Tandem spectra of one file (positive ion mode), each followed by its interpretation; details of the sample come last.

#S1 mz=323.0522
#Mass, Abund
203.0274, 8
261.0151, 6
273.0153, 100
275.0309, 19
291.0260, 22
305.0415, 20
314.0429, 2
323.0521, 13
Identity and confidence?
Tentative composition C14H15N2O3S2+. Confidence 0.51. Elutes at 7.0 min.
Fragment ions: 203.0274 C10H7N2OS+; 261.0151 C12H9N2OS2+; 273.0153 C13H9N2OS2+; 275.0309 C13H11N2OS2+; 291.0260 C13H11N2O2S2+; 305.0415 C14H13N2O2S2+; 323.0521 C14H15N2O3S2+ (precursor)

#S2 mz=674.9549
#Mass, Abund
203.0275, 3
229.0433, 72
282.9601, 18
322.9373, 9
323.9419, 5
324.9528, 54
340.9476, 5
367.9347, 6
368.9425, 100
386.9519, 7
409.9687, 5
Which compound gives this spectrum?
Likely inorganic or metal-containing ion. Confidence 0.80. Elutes at 7.0 min.

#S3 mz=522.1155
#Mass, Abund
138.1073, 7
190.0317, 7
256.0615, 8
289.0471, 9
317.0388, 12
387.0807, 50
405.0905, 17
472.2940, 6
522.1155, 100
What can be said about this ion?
Ion C21H29N3NaO5S3+, likely [M+Na]+ of C21H29N3O5S3; structure open. Confidence 0.88. Elutes at 7.3 min.
Fragment ions: 190.0317 C10H8NOS+; 317.0388 C13H14N2NaO2S2+; 387.0807 C17H20N2NaO3S2+; 405.0905 C17H22N2NaO4S2+; 522.1155 C21H29N3NaO5S3+ (precursor)

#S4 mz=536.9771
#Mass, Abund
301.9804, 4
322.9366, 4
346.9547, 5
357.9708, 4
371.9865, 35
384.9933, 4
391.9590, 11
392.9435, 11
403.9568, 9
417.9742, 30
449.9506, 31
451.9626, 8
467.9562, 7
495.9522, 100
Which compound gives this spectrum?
Likely inorganic or metal-containing ion. Confidence 0.80. Elutes at 7.4 min.

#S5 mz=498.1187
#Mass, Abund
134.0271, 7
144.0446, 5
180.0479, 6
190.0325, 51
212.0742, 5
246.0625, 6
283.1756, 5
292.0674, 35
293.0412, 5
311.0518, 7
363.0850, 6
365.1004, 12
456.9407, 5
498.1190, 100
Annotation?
Ion C21H28N3O5S3+, likely [M+H]+ of C21H27N3O5S3; structure open. Confidence 0.78. Elutes at 7.4 min.
Fragment ions: 134.0271 C4H8NO2S+; 144.0446 C9H6NO+; 180.0479 C9H10NOS+; 190.0325 C10H8NOS+; 212.0742 C10H14NO2S+; 246.0625 C10H16NO2S2+; 292.0674 C11H18NO4S2+; 293.0412 C13H13N2O2S2+; 311.0518 C13H15N2O3S2+; 363.0850 C17H19N2O3S2+; 365.1004 C17H21N2O3S2+; 498.1190 C21H28N3O5S3+ (precursor)

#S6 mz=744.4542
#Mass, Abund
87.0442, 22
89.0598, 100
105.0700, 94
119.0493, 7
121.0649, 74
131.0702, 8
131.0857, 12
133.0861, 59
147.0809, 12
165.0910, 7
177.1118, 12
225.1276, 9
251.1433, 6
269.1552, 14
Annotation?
Ion C38H66NO13+, likely [M+NH4]+ of C38H62O13; structure open. Confidence 0.89. Elutes at 7.5 min.
Fragment ions: 87.0442 C4H7O2+; 89.0598 C4H9O2+; 105.0700 C8H9+; 119.0493 C8H7O+; 121.0649 C8H9O+; 131.0702 C6H11O3+; 131.0857 C10H11+; 133.0861 C6H13O3+; 147.0809 C10H11O+; 165.0910 C10H13O2+; 177.1118 C8H17O4+; 225.1276 C16H17O+; 251.1433 C18H19O+

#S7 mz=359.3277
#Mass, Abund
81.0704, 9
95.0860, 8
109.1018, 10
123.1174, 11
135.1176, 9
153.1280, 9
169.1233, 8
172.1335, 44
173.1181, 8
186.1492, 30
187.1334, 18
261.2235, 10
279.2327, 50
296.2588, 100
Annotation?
By mass alone: 173.1181 C9H17O3+, 172.1335 C9H18NO2+, 153.1280 C10H17O+, 135.1176 C10H15+, 123.1174 C9H15+, 109.1018 C8H13+, 95.0860 C7H11+, 81.0704 C6H9+. Formula candidates: C20H43N2O3+ 0.39. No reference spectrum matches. Elutes at 7.5 min.

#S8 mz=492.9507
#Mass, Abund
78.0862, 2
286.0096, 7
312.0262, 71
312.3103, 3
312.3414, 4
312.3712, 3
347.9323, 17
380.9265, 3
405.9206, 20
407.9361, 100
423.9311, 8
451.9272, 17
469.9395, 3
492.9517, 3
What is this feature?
Likely inorganic or metal-containing ion. Confidence 0.80. Elutes at 7.5 min.

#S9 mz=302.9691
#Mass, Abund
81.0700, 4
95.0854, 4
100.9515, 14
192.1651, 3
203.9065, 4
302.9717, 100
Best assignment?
By mass alone: 95.0854 C7H11+, 81.0700 C6H9+. No formula scored well. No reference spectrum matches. Elutes at 7.6 min.

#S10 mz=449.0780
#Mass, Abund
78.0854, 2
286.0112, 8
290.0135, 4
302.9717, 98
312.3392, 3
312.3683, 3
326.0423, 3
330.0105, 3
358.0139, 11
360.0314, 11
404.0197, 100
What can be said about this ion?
Mass differences fit C2H7N to 404.0197, C3H9NO2 to 358.0139. Formula candidates: C21H16F3N2O4S+ 0.63. The first would be C21H15F3N2O4S as [M+H]+. Assuming C21H16F3N2O4S+: main product ions: 404.0197 C19H9F3NO4S+, 360.0314 C18H9F3NO2S+, 358.0139 C18H7F3NO2S+. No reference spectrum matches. Elutes at 7.6 min.

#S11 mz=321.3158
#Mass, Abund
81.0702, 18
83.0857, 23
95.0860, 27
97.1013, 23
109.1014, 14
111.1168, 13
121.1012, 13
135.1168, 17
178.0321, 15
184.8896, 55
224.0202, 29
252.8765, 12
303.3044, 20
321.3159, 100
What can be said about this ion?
Ion formula C22H41O+; adduct and structure open. This ion alone may not settle the call. Confidence 0.97. Elutes at 8.0 min.
Fragment ions: 81.0702 C6H9+; 83.0857 C6H11+; 95.0860 C7H11+; 97.1013 C7H13+; 109.1014 C8H13+; 111.1168 C8H15+; 121.1012 C9H13+; 135.1168 C10H15+; 303.3044 C22H39+; 321.3159 C22H41O+ (precursor)

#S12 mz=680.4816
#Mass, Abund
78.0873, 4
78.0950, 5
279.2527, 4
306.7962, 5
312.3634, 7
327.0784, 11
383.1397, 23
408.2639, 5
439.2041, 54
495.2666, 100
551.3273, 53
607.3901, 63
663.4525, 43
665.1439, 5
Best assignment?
[M+NH4]+ of C42H63O4P, probably Tris(2,4-di-tert-butylphenyl)phosphate, CC(C)(C)c1ccc(OP(=O)(Oc2ccc(C(C)(C)C)cc2C(C)(C)C)Oc2ccc(C(C)(C)C)cc2C(C)(C)C)c(C(C)(C)C)c1. Likely class: Organic phosphoric acids and derivatives. Confidence 0.83. Elutes at 8.1 min.
Fragment ions: 312.3634 C21H46N+; 327.0784 C18H16O4P+; 383.1397 C22H24O4P+; 439.2041 C26H32O4P+; 495.2666 C30H40O4P+; 551.3273 C34H48O4P+; 607.3901 C38H56O4P+; 663.4525 C42H64O4P+
Possible structures for C42H63O4P [M+NH4]+ (probability): Tris(2,4-di-tert-butylphenyl)phosphate, CC(C)(C)c1ccc(OP(=O)(Oc2ccc(C(C)(C)C)cc2C(C)(C)C)Oc2ccc(C(C)(C)C)cc2C(C)(C)C)c(C(C)(C)C)c1 0.83; other 0.17

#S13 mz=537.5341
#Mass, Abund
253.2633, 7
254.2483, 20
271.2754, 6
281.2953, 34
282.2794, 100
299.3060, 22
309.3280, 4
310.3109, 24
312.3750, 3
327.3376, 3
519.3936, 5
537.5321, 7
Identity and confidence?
Tentatively N-[2-(hexadecanoylamino)ethyl]hexadecanamide, CCCCCCCCCCCCCCCC(=O)NCCNC(=O)CCCCCCCCCCCCCCC or a related isomer (C34H68N2O2, [M+H]+). Likely class: Fatty Acyls. Confidence 0.57. Elutes at 8.2 min.
Fragment ions: 253.2633 C16H33N2+; 254.2483 C16H32NO+; 271.2754 C16H35N2O+; 281.2953 C18H37N2+; 282.2794 C18H36NO+; 299.3060 C18H39N2O+; 309.3280 C20H41N2+; 310.3109 C20H40NO+; 537.5321 C34H69N2O2+ (precursor)
Possible structures for C34H68N2O2 [M+H]+ (probability): N-[2-(hexadecanoylamino)ethyl]hexadecanamide, CCCCCCCCCCCCCCCC(=O)NCCNC(=O)CCCCCCCCCCCCCCC 0.57; CCCCCCCCCCCCCCCCCC(=O)NCCNC(=O)CCCCCCCCCCCCC (in silico) 0.04; other 0.39

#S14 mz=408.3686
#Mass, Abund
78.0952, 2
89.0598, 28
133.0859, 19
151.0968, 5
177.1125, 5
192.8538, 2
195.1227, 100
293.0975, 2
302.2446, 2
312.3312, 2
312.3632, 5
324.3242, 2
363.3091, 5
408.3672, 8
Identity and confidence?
Ion C22H50NO5+, likely [M+NH4]+ of C22H46O5; structure open. Likely class: Organooxygen compounds. Confidence 0.84. Elutes at 8.2 min.
Fragment ions: 151.0968 C6H15O4+; 195.1227 C8H19O5+; 312.3632 C21H46N+; 408.3672 C22H50NO5+ (precursor)
Possible structures for C22H46O5 [M+NH4]+ (probability): 2-[2-[2-(2-tetradecoxyethoxy)ethoxy]ethoxy]ethanol, CCCCCCCCCCCCCCOCCOCCOCCOCCO 0.30; CCCCCCCCCCCCC(C)OCCOCCOCCOCCO (in silico) 0.03; other 0.67

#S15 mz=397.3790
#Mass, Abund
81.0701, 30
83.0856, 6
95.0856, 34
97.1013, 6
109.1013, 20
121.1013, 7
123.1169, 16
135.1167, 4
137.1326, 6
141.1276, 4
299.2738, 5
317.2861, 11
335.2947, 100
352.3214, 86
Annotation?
Mass differences fit C2H7N to 352.3214. By mass alone: 137.1326 C10H17+, 123.1169 C9H15+, 121.1013 C9H13+, 109.1013 C8H13+, 97.1013 C7H13+, 95.0856 C7H11+, 83.0856 C6H11+, 81.0701 C6H9+. Formula candidates: C24H49N2O2+ 0.14. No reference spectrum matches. Elutes at 8.4 min.

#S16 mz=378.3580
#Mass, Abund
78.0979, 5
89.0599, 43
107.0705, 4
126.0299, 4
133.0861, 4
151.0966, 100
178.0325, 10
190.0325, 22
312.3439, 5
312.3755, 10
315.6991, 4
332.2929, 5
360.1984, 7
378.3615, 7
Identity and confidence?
Tentative composition C21H48NO4+. Confidence 0.59. Elutes at 8.4 min.
Fragment ions: 107.0705 C4H11O3+; 151.0966 C6H15O4+; 378.3615 C21H48NO4+ (precursor)
Possible structures for C21H44O4 [M+NH4]+ (probability): 2-[2-(2-pentadecoxyethoxy)ethoxy]ethanol, CCCCCCCCCCCCCCCOCCOCCOCCO 0.21; other 0.79

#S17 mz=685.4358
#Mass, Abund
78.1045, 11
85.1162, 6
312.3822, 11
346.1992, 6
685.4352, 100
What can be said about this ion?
Ion formula C42H63NaO4P+; adduct and structure open. This ion alone may not settle the call. Elutes at 9.0 min.

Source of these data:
Source: Escherichia coli
Mass spectrometer: Q Exactive
Preparation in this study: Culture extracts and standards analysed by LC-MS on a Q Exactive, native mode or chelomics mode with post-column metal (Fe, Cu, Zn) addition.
Study design: Benchmarking of a chelomics approach (post-column metal infusion to detect metal-binding compounds) against native metabolomics. Tested on E. coli Nissle culture extracts with domoic acid and on purified siderophore and domoic acid standards.
Material: culture extract
Strain: Nissle
Method: chelomics
Treatment: domoic acid
Study: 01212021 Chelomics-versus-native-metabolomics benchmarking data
Keywords: siderophore, benchmarking, metal-binding, domoic acid
